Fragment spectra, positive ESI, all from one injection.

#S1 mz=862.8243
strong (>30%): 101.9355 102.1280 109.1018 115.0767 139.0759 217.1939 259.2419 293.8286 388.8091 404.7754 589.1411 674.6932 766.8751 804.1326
Best ion formula, uncertain: C55H108NO5+. tR 28.9 min.

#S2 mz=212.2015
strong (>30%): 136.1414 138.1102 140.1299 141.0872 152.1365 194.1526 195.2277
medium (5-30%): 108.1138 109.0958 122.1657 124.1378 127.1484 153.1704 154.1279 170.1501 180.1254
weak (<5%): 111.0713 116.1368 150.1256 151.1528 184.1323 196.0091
Best ion formula, uncertain: C13H26NO+. Some main peaks are unassigned, so the spectrum may be mixed. tR 28.9 min.

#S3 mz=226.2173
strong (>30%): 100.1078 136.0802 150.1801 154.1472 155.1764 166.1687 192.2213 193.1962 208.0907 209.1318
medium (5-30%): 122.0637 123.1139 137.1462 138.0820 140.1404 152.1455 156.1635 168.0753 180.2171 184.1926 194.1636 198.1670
Best ion formula, uncertain: C14H28NO+. Some main peaks are unassigned, so the spectrum may be mixed. tR 28.9 min.

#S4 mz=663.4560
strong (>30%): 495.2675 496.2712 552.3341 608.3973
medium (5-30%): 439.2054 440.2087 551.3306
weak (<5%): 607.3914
Likely Tris(2,4-di-tert-butylphenyl)phosphate, CC(C)(C)c1ccc(OP(=O)(Oc2ccc(C(C)(C)C)cc2C(C)(C)C)Oc2ccc(C(C)(C)C)cc2C(C)(C)C)c(C(C)(C)C)c1 (C42H63O4P, [M+H]+). tR 28.9 min.

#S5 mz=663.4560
strong (>30%): 608.4344 [C39H61O3P+•]
medium (5-30%): 551.4107 552.3569 607.5279
weak (<5%): 646.6404
Likely Tris(2,4-di-tert-butylphenyl)phosphate, CC(C)(C)c1ccc(OP(=O)(Oc2ccc(C(C)(C)C)cc2C(C)(C)C)Oc2ccc(C(C)(C)C)cc2C(C)(C)C)c(C(C)(C)C)c1 (C42H63O4P, [M+H]+). Class: Organic phosphoric acids and derivatives. This scan alone may not settle the call. tR 28.9 min.
Chance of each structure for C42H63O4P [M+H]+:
0.77 Tris(2,4-di-tert-butylphenyl)phosphate, CC(C)(C)c1ccc(OP(=O)(Oc2ccc(C(C)(C)C)cc2C(C)(C)C)Oc2ccc(C(C)(C)C)cc2C(C)(C)C)c(C(C)(C)C)c1
0.23 other

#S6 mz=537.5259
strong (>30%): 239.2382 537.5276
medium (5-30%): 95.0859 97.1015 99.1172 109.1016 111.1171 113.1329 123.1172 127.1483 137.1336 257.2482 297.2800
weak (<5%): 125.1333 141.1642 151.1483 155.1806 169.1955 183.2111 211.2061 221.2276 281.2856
Candidate ion formulas, none certain: C35H69O3+, score 0.79. The first would be C35H68O3 as [M+H]+. Under C35H69O3+: assigned ions: 297.2800 C19H37O2+, 281.2856 C19H37O+, 257.2482 C16H33O2+, 239.2382 C16H31O+, 221.2276 C16H29+, 211.2061 C14H27O+, 183.2111 C13H27+, 169.1955 C12H25+, 155.1806 C11H23+, 151.1483 C11H19+, 141.1642 C10H21+, 137.1336 C10H17+, 127.1483 C9H19+, 125.1333 C9H17+, 123.1172 C9H15+, 113.1329 C8H17+, 111.1171 C8H15+, 109.1016 C8H13+, 99.1172 C7H15+, 97.1015 C7H13+, 95.0859 C7H11+. tR 28.9 min.

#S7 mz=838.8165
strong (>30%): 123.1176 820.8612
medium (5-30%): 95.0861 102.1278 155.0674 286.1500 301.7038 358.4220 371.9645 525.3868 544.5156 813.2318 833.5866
Fragments with one fitting formula: 123.1176 C9H15+, 102.1278 C6H16N+, 95.0861 C7H11+. tR 28.9 min.

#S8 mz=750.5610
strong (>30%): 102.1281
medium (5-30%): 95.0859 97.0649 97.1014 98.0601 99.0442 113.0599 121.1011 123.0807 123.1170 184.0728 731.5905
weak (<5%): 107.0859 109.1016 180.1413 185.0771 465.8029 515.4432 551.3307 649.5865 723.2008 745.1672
Fragments with one fitting formula: 123.1170 C9H15+, 121.1011 C9H13+, 102.1281 C6H16N+, 97.1014 C7H13+, 95.0859 C7H11+. tR 29.0 min.

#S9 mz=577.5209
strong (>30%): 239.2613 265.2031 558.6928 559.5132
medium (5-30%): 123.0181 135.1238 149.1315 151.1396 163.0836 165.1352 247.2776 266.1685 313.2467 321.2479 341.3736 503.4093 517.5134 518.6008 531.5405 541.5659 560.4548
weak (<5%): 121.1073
The ion is C37H69O4+. Some main peaks are unassigned, so the spectrum may be mixed. tR 29.0 min.

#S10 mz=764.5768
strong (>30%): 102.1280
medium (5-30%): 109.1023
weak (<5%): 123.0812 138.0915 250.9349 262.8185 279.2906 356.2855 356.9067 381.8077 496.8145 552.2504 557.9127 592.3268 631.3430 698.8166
Fragments with one fitting formula: 109.1023 C8H13+, 102.1280 C6H16N+. tR 29.0 min.

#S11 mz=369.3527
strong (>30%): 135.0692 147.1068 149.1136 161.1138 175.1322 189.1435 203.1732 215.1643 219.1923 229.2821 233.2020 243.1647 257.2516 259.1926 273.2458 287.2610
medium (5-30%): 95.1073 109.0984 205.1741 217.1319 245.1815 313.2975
Best ion formula, uncertain: C27H45+. This scan alone may not settle the call. Some main peaks are unassigned, so the spectrum may be mixed. tR 29.0 min.

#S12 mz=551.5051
strong (>30%): 95.0858 [C7H11+] 109.1016 [C8H13+] 239.2379 [C16H31O+] 495.2675 551.5049 [precursor]
medium (5-30%): 97.1015 [C7H13+] 111.1173 [C8H15+] 123.1173 [C9H15+] 137.1330 [C10H17+] 151.1486 [C11H19+] 221.2276 [C16H29+] 439.2054
weak (<5%): 99.0804 99.1169 [C7H15+] 121.1012 125.1328 [C9H17+] 135.1174 139.1484 165.1645 [C12H21+] 179.1797 383.1413 533.5148
The ion is C35H67O4+. Class: Glycerolipids. tR 29.0 min.

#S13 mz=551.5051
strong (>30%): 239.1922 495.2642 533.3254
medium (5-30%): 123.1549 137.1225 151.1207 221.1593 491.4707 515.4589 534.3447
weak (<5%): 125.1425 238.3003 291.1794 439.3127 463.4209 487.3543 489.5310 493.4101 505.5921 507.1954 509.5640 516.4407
The ion is C35H67O4+. This scan alone may not settle the call. Some main peaks are unassigned, so the spectrum may be mixed. tR 29.0 min.

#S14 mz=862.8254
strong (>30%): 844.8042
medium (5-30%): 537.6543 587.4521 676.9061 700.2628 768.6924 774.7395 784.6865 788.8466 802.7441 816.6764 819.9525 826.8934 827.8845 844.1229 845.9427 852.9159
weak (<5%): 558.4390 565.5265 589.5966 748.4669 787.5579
Best ion formula, uncertain: C55H108NO5+. tR 29.0 min.

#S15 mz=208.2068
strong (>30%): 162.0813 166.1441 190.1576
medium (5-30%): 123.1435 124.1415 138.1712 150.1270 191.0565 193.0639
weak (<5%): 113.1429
Best ion formula, uncertain: C14H26N+. Some main peaks are unassigned, so the spectrum may be mixed. tR 29.0 min.

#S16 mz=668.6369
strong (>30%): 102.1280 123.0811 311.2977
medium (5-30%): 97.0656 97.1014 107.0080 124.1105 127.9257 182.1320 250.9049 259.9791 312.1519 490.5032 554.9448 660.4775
Best ion formula, uncertain: C45H82NO2+. This scan alone may not settle the call. tR 29.0 min.

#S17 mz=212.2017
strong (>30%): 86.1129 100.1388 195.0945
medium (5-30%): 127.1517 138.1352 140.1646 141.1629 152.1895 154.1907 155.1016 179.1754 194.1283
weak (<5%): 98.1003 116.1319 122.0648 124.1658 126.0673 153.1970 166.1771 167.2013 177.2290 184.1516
Best ion formula, uncertain: C13H26NO+. This scan alone may not settle the call. Some main peaks are unassigned, so the spectrum may be mixed. tR 29.0 min.

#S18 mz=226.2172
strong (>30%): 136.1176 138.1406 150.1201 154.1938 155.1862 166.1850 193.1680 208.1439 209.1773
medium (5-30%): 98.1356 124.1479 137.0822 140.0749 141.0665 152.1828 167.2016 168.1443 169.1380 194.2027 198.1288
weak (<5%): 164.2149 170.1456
Best ion formula, uncertain: C14H28NO+. This scan alone may not settle the call. Some main peaks are unassigned, so the spectrum may be mixed. tR 29.1 min.

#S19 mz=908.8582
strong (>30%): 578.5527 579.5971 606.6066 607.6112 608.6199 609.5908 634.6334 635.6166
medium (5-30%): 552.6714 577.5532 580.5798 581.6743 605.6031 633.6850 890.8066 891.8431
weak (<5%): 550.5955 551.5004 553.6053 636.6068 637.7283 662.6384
Best ion formula, uncertain: C57H112NO6+. The selected precursor is its M+2 isotope peak. tR 29.1 min.

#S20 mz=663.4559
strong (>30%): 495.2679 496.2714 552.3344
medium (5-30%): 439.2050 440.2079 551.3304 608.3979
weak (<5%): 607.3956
Likely Tris(2,4-di-tert-butylphenyl)phosphate, CC(C)(C)c1ccc(OP(=O)(Oc2ccc(C(C)(C)C)cc2C(C)(C)C)Oc2ccc(C(C)(C)C)cc2C(C)(C)C)c(C(C)(C)C)c1 (C42H63O4P, [M+H]+). tR 29.1 min.

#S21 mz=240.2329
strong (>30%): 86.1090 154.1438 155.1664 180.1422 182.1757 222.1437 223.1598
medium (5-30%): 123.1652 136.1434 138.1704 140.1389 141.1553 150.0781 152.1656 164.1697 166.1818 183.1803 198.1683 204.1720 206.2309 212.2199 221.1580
Best ion formula, uncertain: C15H30NO+. Some main peaks are unassigned, so the spectrum may be mixed. tR 29.1 min.

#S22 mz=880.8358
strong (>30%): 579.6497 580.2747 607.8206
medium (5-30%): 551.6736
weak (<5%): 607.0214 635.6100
Best ion formula, uncertain: C55H110NO6+. This scan alone may not settle the call. tR 29.1 min.

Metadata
Species: Homo sapiens
Mass spectrometer: LTQ Orbitrap Velos
Material: cells
Time: 24 h
Treatment: mock infection
Strain: HEK293T-ACE2
Data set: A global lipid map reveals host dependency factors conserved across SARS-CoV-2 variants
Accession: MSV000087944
